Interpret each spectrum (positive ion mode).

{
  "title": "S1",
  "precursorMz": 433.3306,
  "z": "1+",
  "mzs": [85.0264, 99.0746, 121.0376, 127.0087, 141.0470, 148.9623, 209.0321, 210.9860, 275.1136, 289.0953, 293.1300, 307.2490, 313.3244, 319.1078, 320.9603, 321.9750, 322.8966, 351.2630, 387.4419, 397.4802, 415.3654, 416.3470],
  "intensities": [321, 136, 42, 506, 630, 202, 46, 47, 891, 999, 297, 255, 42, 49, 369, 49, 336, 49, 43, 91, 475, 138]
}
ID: Ion formula probably C27H45O4+. This scan alone may not settle the call. Much of the strong signal is not assigned to this ion. tR 47.2 min.

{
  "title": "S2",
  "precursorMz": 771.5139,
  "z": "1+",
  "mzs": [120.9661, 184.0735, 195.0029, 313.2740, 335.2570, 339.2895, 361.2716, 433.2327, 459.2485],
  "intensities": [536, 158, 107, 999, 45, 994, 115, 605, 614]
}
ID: Ion formula probably C40H77NaO10P+. tR 46.8 min.
Annotated peaks: m/z 184.0735 C9H12O4+•; m/z 195.0029 C3H9NaO6P+; m/z 313.2740 C19H37O3+; m/z 339.2895 C21H39O3+; m/z 361.2716 C21H38NaO3+; m/z 433.2327 C19H39NaO7P+; m/z 459.2485 C21H41NaO7P+

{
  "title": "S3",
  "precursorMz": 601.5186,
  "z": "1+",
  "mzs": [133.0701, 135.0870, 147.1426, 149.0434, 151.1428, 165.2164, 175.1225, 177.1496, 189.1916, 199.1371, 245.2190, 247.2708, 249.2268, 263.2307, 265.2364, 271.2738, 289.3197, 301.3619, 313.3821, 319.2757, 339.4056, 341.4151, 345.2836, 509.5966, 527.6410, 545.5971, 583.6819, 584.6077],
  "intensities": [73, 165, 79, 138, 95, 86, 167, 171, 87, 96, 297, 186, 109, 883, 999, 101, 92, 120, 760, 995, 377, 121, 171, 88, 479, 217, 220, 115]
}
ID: Ion formula probably C39H69O4+. tR 47.4 min.

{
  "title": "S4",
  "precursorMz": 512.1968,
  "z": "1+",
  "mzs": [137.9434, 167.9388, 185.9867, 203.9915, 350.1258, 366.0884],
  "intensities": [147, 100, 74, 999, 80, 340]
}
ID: Ion formula C20H34NO14+; adduct and structure open. This scan alone may not settle the call. tR 47.0 min.

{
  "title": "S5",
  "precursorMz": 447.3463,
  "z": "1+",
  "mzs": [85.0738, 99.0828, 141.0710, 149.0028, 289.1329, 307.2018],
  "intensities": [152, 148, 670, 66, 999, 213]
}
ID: Ion formula probably C28H47O4+. This scan alone may not settle the call. Much of the strong signal is not assigned to this ion. tR 47.3 min.

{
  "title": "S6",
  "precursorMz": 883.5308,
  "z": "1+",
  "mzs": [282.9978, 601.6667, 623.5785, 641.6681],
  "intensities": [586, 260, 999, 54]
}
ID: Ion C45H81NaO13P+, likely [M+Na]+ of C45H81O13P; structure open. Likely class: Glycerophospholipids. This scan alone may not settle the call. Estimated probability 0.90. tR 47.0 min.
Annotated peaks: m/z 282.9978 C9H9NaO7P+; m/z 623.5785 C43H75O2+

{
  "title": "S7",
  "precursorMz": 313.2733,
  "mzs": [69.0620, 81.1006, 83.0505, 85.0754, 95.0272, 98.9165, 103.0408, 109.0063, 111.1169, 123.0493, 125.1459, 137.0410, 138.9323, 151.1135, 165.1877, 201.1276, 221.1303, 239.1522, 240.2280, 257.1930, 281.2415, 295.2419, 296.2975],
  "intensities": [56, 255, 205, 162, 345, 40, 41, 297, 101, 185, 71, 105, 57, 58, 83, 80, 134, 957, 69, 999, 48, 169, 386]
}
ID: By mass alone: 111.1169 C8H15+, 85.0754 C4H9N2+. tR 46.6 min.

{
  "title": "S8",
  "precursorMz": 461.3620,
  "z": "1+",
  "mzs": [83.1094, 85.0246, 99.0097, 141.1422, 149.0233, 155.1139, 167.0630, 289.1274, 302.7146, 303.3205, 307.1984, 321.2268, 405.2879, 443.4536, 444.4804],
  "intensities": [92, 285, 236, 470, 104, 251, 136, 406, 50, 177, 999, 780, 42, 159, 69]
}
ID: Ion formula probably C29H49O4+. This scan alone may not settle the call. Much of the strong signal is not assigned to this ion. tR 47.1 min.

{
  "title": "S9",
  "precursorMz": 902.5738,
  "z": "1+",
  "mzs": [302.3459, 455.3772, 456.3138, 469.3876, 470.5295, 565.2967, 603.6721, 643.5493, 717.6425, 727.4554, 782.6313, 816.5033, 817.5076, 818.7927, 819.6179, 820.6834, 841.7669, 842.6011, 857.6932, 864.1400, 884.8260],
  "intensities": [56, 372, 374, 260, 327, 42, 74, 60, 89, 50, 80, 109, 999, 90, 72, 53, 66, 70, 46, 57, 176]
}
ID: Ion formula probably C47H85NO13P+. Another ion of the same compound would help confirm this. Estimated probability 0.84. tR 47.2 min.
Annotated peaks: m/z 455.3772 C30H49NO2+•; m/z 469.3876 C28H53O5+; m/z 565.2967 C23H50O13P+; m/z 643.5493 C38H75O7+; m/z 717.6425 C46H85O5+ (CNO8P lost); m/z 727.4554 C39H68O10P+ (C8H17NO3 lost); m/z 816.5033 C42H75NO12P+ (C5H10O lost); m/z 817.5076 C42H76NO12P+•

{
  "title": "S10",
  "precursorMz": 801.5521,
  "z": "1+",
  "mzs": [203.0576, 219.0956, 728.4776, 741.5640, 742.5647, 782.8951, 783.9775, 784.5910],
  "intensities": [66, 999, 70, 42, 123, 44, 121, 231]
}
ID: Ion formula probably C48H73N4O6+. Another ion of the same compound would help confirm this. tR 47.4 min.

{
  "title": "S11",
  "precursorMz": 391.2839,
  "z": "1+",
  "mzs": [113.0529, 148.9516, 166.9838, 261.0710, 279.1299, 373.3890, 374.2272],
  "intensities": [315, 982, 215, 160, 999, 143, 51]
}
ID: Ion formula probably C24H39O4+. This scan alone may not settle the call. Much of the strong signal is not assigned to this ion. tR 47.1 min.

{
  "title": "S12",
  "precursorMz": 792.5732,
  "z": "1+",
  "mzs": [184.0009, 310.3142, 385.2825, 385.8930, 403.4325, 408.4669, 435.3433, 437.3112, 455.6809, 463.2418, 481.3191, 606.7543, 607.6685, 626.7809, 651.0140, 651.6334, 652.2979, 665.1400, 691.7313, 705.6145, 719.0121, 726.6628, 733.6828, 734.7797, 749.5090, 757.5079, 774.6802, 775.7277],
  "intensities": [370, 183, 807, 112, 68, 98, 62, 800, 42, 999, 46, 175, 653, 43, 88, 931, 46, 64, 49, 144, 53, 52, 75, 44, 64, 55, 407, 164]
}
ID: Ion formula probably C42H83NO10P+. tR 47.3 min.

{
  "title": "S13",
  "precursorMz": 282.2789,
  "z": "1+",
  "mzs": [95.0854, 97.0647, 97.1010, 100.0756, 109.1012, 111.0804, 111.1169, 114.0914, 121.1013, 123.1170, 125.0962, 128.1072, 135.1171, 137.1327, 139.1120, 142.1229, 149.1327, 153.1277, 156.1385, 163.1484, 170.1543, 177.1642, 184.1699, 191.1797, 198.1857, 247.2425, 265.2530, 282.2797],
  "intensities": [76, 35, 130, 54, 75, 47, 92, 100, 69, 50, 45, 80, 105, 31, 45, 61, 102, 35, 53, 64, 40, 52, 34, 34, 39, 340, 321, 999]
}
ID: Tentatively the lipid FA 18:1 amide (C18H35NO, [M+H]+). Estimated probability 0.61. tR 47.0 min.
Annotated peaks: m/z 95.0854 C7H11+ (C11H25NO lost); m/z 97.0647 C6H9O+ (C12H27N lost); m/z 97.1010 C7H13+ (C11H23NO lost); m/z 100.0756 C5H10NO+ (C13H26 lost); m/z 109.1012 C8H13+ (C10H23NO lost); m/z 111.0804 C7H11O+ (C11H25N lost); m/z 111.1169 C8H15+ (C10H21NO lost); m/z 114.0914 C6H12NO+ (C12H24 lost); m/z 121.1013 C9H13+ (C9H23NO lost); m/z 123.1170 C9H15+ (C9H21NO lost); m/z 125.0962 C8H13O+ (C10H23N lost); m/z 128.1072 C7H14NO+ (C11H22 lost); m/z 135.1171 C10H15+ (C8H21NO lost); m/z 137.1327 C10H17+ (C8H19NO lost); m/z 139.1120 C9H15O+ (C9H21N lost); m/z 142.1229 C8H16NO+ (C10H20 lost); m/z 149.1327 C11H17+ (C7H19NO lost); m/z 153.1277 C10H17O+ (C8H19N lost); m/z 156.1385 C9H18NO+ (C9H18 lost); m/z 170.1543 C10H20NO+ (C8H16 lost); m/z 184.1699 C11H22NO+ (C7H14 lost); m/z 198.1857 C12H24NO+ (C6H12 lost); m/z 247.2425 C18H31+ (H2O + NH3 lost); m/z 265.2530 C18H33O+ (NH3 lost); m/z 282.2797 C18H36NO+ precursor

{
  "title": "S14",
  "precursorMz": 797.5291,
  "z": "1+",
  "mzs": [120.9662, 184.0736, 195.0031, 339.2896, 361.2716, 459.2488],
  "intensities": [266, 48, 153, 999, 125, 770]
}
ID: Ion formula probably C42H79NaO10P+. tR 47.3 min.
Annotated peaks: m/z 195.0031 C3H9NaO6P+; m/z 339.2896 C21H39O3+; m/z 361.2716 C21H38NaO3+

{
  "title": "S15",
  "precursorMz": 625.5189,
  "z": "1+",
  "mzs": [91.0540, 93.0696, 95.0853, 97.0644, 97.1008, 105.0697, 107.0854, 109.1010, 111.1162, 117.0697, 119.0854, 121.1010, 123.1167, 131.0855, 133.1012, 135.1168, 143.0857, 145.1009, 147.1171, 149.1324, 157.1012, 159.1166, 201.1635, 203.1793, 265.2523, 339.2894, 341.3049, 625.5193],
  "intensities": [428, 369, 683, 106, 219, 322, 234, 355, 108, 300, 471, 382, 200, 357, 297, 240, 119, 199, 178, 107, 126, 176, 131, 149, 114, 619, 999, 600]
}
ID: Ion formula probably C41H69O4+. tR 46.8 min.
Annotated peaks: m/z 91.0540 C7H7+; m/z 93.0696 C7H9+; m/z 95.0853 C7H11+; m/z 97.0644 C6H9O+; m/z 97.1008 C7H13+; m/z 105.0697 C8H9+; m/z 107.0854 C8H11+; m/z 109.1010 C8H13+; m/z 111.1162 C8H15+; m/z 117.0697 C9H9+; m/z 119.0854 C9H11+; m/z 121.1010 C9H13+; m/z 123.1167 C9H15+; m/z 131.0855 C10H11+; m/z 133.1012 C10H13+; m/z 135.1168 C10H15+; m/z 143.0857 C11H11+; m/z 145.1009 C11H13+; m/z 147.1171 C11H15+; m/z 149.1324 C11H17+; m/z 157.1012 C12H13+; m/z 159.1166 C12H15+; m/z 201.1635 C15H21+; m/z 203.1793 C15H23+; m/z 265.2523 C18H33O+; m/z 339.2894 C21H39O3+; m/z 341.3049 C21H41O3+; m/z 625.5193 C41H69O4+ precursor

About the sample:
Source: Homo sapiens
Mass spectrometer: LTQ Orbitrap Velos
Material: Calu-3 2B4 cells
Time: 18 hours
Method: lipidomics, positive mode
Treatment: MERS-CoV delta16 mutant infection
Title: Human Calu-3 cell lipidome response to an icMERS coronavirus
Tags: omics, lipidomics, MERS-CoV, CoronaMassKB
